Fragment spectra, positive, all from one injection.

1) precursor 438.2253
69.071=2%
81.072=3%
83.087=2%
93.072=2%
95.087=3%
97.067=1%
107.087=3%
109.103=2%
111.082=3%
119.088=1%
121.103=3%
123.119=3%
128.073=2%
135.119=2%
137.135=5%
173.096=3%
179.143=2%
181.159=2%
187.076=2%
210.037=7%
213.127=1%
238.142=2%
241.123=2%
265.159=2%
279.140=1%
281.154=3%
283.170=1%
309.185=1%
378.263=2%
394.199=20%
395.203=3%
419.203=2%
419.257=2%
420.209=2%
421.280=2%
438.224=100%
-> Composition C24H33NNaO5+; not identified further. A better scan would help confirm this. It comes off at 4.9 min.

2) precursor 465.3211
67.054=20% "C5H7+"
81.070=13% "C6H9+"
85.065=69% "C5H9O+"
95.049=12% "C6H7O+"
95.086=19% "C7H11+"
107.086=13% "C8H11+"
109.101=13% "C8H13+"
113.060=62% "C6H9O2+"
117.055=11% "C5H9O3+"
121.101=14%
123.080=11% "C8H11O+"
125.096=11% "C8H13O+"
133.101=11% "C10H13+"
143.107=25% "C8H15O2+"
147.117=12% "C11H15+"
159.117=12% "C12H15+"
173.133=11% "C13H17+"
251.180=49% "C19H23+"
268.178=14%
269.190=72%
270.193=11%
278.175=12%
281.226=32%
287.164=11%
287.200=34% "C19H27O2+"
299.236=20% "C21H31O+"
305.211=16% "C19H29O3+"
375.268=13% "C27H35O+"
393.279=38% "C27H37O2+"
410.276=12%
411.289=46% "C27H39O3+"
428.287=15%
429.300=53% "C27H41O4+"
446.298=29%
447.312=57% "C27H43O5+"
465.320=100% "C27H45O6+ (precursor)"
-> Likely formula C27H44O6 ([M+H]+, ion C27H45O6+). It comes off at 4.9 min.

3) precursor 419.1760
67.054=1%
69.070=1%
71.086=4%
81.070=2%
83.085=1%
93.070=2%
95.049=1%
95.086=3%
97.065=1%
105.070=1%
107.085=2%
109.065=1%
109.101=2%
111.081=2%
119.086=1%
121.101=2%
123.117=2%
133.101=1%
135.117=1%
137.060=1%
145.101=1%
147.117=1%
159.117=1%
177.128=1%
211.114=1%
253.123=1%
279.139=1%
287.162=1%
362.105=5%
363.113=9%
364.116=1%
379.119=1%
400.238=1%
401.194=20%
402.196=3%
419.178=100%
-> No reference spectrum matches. No formula scored well. Neutral losses: C4H8 to 363.113. Low-mass fragments fit 159.117 C12H15+, 147.117 C11H15+, 145.101 C11H13+, 135.117 C10H15+, 133.101 C10H13+, 123.117 C9H15+, 119.086 C9H11+, 111.081 C7H11O+, 109.101 C8H13+, 107.085 C8H11+, 105.070 C8H9+, 95.086 C7H11+, 93.070 C7H9+, 83.085 C6H11+, 81.070 C6H9+, 71.086 C5H11+, 69.070 C5H9+, 67.054 C5H7+. It comes off at 5.0 min.

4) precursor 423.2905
55.055=10% "C4H7+"
69.070=23% "C5H9+"
71.049=22% "C4H7O+"
81.070=23% "C6H9+"
83.086=31% "C6H11+"
93.070=10% "C7H9+"
95.049=8% "C6H7O+"
95.086=22% "C7H11+"
97.065=23% "C6H9O+"
105.070=13% "C8H9+"
107.086=14% "C8H11+"
109.101=12% "C8H13+"
111.081=23% "C7H11O+"
119.086=9% "C9H11+"
120.066=21%
121.101=15%
123.117=19% "C9H15+"
133.101=11% "C10H13+"
145.101=9% "C11H13+"
159.117=10% "C12H15+"
171.081=10% "C12H11O+"
173.096=17% "C12H13O+"
187.112=9% "C13H15O+"
227.143=9% "C16H19O+"
265.159=38% "C19H21O+"
265.191=100%
267.174=33% "C19H23O+"
281.153=10% "C19H21O2+"
283.169=18% "C19H23O2+"
283.205=9% "C20H27O+"
293.187=32%
295.204=14%
335.200=13% "C23H27O2+"
353.211=12% "C23H29O3+"
405.284=21%
423.288=57% "C28H39O3+ (precursor)"
-> Best ion formula, uncertain: C28H39O3+. A better scan would help confirm this. It comes off at 5.0 min.

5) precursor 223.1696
67.054=23% "C5H7+"
79.054=16% "C6H7+"
81.070=41% "C6H9+"
91.054=8% "C7H7+"
93.070=54% "C7H9+"
95.049=10% "C6H7O+"
95.086=60% "C7H11+"
105.070=11% "C8H9+"
107.086=35% "C8H11+"
109.101=41% "C8H13+"
119.086=10% "C9H11+"
121.065=29% "C8H9O+"
121.101=27%
123.117=11% "C9H15+"
131.086=20%
135.081=32% "C9H11O+"
135.117=8% "C10H15+"
139.075=12% "C8H11O2+"
141.055=75%
145.101=20% "C11H13+"
149.023=20%
149.096=18% "C10H13O+"
153.091=18% "C9H13O2+"
159.117=11% "C12H15+"
159.969=12%
161.133=20% "C12H17+"
163.148=67% "C12H19+"
165.091=9% "C10H13O2+"
167.107=9% "C10H15O2+"
177.164=9% "C13H21+"
181.122=11% "C11H17O2+"
183.102=100%
187.148=88% "C14H19+"
205.086=10%
205.159=80% "C14H21O+"
223.169=48% "C14H23O2+ (precursor)"
-> Composition C14H23O2+; not identified further. It comes off at 4.9 min.

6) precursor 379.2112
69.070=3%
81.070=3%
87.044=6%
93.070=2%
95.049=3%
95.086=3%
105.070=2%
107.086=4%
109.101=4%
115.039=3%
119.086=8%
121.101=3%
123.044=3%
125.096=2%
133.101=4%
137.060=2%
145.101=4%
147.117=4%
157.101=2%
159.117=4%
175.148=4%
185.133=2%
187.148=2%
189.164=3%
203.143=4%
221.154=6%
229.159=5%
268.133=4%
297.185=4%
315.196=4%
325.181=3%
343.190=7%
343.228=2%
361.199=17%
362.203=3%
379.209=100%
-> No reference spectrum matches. No formula scored well. Neutral losses: 2 H2O to 343.190, 3 H2O to 325.181, CH2O2 + H2O to 315.196. Low-mass fragments fit 159.117 C12H15+, 157.101 C12H13+, 147.117 C11H15+, 145.101 C11H13+, 137.060 C8H9O2+, 133.101 C10H13+, 125.096 C8H13O+, 123.044 C7H7O2+, 119.086 C9H11+, 115.039 C5H7O3+, 109.101 C8H13+, 107.086 C8H11+, 105.070 C8H9+, 95.086 C7H11+, 95.049 C6H7O+, 93.070 C7H9+, 87.044 C4H7O2+, 81.070 C6H9+, 69.070 C5H9+. It comes off at 4.9 min.

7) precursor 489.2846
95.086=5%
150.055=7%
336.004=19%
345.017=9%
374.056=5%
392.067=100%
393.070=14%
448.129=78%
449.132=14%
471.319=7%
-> Composition C28H41O7+; not identified further. A better scan would help confirm this. Some main peaks are unassigned, so the spectrum may be mixed. It comes off at 5.0 min.

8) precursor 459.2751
71.049=4% "C4H7O+"
81.070=6% "C6H9+"
85.065=5% "C5H9O+"
95.086=7% "C7H11+"
97.065=4% "C6H9O+"
109.065=6% "C7H9O+"
111.080=4% "C7H11O+"
121.065=5% "C8H9O+"
123.081=6% "C8H11O+"
137.060=4% "C8H9O2+"
150.055=4%
161.096=4% "C11H13O+"
173.096=6% "C12H13O+"
175.112=4% "C12H15O+"
179.070=4% "C10H11O3+"
217.123=5% "C14H17O2+"
233.154=5% "C15H21O2+"
288.160=5%
290.139=6%
309.183=6%
327.195=37% "C21H27O3+"
328.199=6%
353.211=5% "C23H29O3+"
355.191=6% "C22H27O4+"
365.210=5%
373.201=5% "C22H29O5+"
405.242=23% "C27H33O3+"
406.245=4%
423.253=100% "C27H35O4+"
424.256=19%
441.262=53%
442.266=10%
459.274=44% "C27H39O6+ (precursor)"
-> Likely formula C27H38O6 ([M+H]+, ion C27H39O6+). Class: Steroids and steroid derivatives. It comes off at 5.1 min.

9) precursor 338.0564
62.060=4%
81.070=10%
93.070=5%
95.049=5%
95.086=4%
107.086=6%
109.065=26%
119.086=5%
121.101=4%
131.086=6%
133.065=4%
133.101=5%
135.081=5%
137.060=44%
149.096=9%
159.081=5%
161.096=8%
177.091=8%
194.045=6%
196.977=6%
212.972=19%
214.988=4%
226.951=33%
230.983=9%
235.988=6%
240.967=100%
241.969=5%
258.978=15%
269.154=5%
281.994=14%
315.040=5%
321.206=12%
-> Reads as inorganic or metal-containing ion. A better scan would help confirm this. It comes off at 4.8 min.

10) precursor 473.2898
69.070=35% "C5H9+"
71.049=44% "C4H7O+"
71.086=35% "C5H11+"
81.070=44% "C6H9+"
83.086=40% "C6H11+"
93.070=27% "C7H9+"
95.086=45% "C7H11+"
97.065=56% "C6H9O+"
107.086=60% "C8H11+"
109.065=22% "C7H9O+"
109.101=26% "C8H13+"
111.081=44% "C7H11O+"
119.086=21% "C9H11+"
121.101=32%
123.117=45% "C9H15+"
132.044=29%
133.101=20% "C10H13+"
135.117=23% "C10H15+"
137.060=22% "C8H9O2+"
137.133=29% "C10H17+"
145.101=20% "C11H13+"
150.055=62%
159.117=19% "C12H15+"
161.096=19% "C11H13O+"
173.096=18% "C12H13O+"
176.071=50%
189.091=40% "C12H13O2+"
203.107=27% "C13H15O2+"
241.123=19% "C16H17O2+"
286.144=36%
302.138=24%
303.142=24%
304.154=43%
437.270=45% "C28H37O4+"
455.281=76%
473.290=100% "C28H41O6+ (precursor)"
-> Best ion formula, uncertain: C28H41O6+. It comes off at 5.0 min.

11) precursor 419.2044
67.054=8% "C5H7+"
69.070=10% "C5H9+"
71.086=8% "C5H11+"
81.070=19% "C6H9+"
83.086=9% "C6H11+"
93.070=12% "C7H9+"
95.049=7% "C6H7O+"
95.086=22% "C7H11+"
97.065=6% "C6H9O+"
105.070=7% "C8H9+"
107.086=12% "C8H11+"
109.065=11% "C7H9O+"
109.101=12% "C8H13+"
111.081=7% "C7H11O+"
119.086=10% "C9H11+"
121.101=14%
123.044=8% "C7H7O2+"
123.117=11% "C9H15+"
133.101=11% "C10H13+"
135.117=8% "C10H15+"
137.060=12% "C8H9O2+"
137.096=6% "C9H13O+"
145.101=7% "C11H13+"
147.117=7% "C11H15+"
159.117=8% "C12H15+"
161.096=6% "C11H13O+"
161.133=7% "C12H17+"
188.056=6%
253.123=6%
362.105=30%
363.113=59%
400.181=8%
400.241=9%
401.194=100% "C21H30NaO6+"
401.244=9%
402.196=14%
-> Likely formula C21H32O7 ([M+Na]+, ion C21H32NaO7+). It comes off at 5.0 min.

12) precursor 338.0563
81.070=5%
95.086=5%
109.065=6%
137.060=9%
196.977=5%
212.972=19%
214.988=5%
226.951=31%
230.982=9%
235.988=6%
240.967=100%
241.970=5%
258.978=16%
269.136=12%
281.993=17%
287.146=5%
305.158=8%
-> Reads as inorganic or metal-containing ion. A better scan would help confirm this. It comes off at 5.0 min.

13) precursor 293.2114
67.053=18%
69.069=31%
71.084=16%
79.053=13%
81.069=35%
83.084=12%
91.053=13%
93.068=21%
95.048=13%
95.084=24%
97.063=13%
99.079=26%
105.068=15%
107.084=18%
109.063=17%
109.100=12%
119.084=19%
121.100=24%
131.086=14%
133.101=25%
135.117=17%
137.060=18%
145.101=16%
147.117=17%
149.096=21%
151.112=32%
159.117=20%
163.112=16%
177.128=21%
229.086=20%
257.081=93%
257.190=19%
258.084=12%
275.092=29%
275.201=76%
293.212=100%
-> Composition C18H29O3+; not identified further. A better scan would help confirm this. It comes off at 5.0 min.

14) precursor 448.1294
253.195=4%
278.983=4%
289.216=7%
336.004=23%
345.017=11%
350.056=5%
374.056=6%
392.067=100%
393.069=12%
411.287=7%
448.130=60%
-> Reads as metal adduct ion. It comes off at 4.8 min.

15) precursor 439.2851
57.070=16% "C4H9+"
69.070=20% "C5H9+"
71.049=14% "C4H7O+"
71.086=20% "C5H11+"
81.070=25% "C6H9+"
83.086=17% "C6H11+"
85.065=11% "C5H9O+"
93.070=17% "C7H9+"
95.086=23% "C7H11+"
97.065=19% "C6H9O+"
107.086=25% "C8H11+"
109.065=10% "C7H9O+"
109.101=16% "C8H13+"
111.080=21% "C7H11O+"
119.086=12% "C9H11+"
121.101=19%
123.117=24% "C9H15+"
133.101=11% "C10H13+"
135.117=14% "C10H15+"
137.133=11% "C10H17+"
163.148=13% "C12H19+"
173.096=23% "C12H13O+"
189.091=13% "C12H13O2+"
213.128=11% "C15H17O+"
225.127=11% "C16H17O+"
265.159=28% "C19H21O+"
267.174=29% "C19H23O+"
281.154=17% "C19H21O2+"
283.169=13% "C19H23O2+"
285.075=12%
295.205=53% "C21H27O+"
394.199=28%
395.203=18%
403.265=12%
421.278=34%
439.283=100% "C28H39O4+ (precursor)"
-> Composition C28H39O4+; not identified further. A better scan would help confirm this. It comes off at 5.0 min.

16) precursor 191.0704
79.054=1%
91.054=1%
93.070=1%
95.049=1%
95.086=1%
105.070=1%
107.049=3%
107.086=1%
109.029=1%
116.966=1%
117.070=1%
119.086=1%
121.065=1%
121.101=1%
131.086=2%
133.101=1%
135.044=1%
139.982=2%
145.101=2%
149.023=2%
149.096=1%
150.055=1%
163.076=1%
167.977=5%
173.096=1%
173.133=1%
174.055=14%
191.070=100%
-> Reads as calcium adduct ion (CaC5H15N2O3+). It comes off at 4.9 min.

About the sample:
Sample origin: Alternaria
Acquired on: Q Exactive
Preparation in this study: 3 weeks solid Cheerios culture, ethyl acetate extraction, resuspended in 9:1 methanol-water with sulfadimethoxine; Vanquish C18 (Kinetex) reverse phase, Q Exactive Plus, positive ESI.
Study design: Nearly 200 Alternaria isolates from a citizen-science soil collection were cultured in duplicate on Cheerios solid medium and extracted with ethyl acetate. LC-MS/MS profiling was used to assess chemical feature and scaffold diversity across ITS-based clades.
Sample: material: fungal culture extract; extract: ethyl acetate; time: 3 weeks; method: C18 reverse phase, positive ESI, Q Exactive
Dataset: Chemical and Genetic Fungal Diversity
Repository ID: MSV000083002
